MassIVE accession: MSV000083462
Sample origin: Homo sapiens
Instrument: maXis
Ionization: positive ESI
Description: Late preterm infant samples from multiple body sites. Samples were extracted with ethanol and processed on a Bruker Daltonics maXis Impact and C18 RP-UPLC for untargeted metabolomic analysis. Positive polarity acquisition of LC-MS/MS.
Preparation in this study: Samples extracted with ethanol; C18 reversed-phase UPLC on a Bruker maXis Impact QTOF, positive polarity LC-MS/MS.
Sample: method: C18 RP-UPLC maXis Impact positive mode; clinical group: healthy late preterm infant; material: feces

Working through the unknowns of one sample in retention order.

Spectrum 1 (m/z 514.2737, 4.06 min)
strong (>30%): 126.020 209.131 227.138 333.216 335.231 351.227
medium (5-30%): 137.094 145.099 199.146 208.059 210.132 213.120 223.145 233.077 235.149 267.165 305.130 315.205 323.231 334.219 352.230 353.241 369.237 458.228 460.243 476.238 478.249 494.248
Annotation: Ion formula probably C26H42NO7S+. What was isolated is the M+2 isotope of that ion.

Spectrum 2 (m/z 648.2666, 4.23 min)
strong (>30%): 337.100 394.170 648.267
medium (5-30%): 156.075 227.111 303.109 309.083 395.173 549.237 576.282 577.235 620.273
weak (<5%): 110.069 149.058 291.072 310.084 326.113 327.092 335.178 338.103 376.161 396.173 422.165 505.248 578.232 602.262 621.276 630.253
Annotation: Neutral losses: CO to 620.273.

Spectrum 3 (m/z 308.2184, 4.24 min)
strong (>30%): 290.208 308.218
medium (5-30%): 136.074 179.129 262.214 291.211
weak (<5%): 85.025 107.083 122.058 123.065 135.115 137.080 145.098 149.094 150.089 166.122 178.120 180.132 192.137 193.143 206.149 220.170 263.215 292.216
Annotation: Composition C18H30NO3+; not identified further. This scan alone may not settle the call.
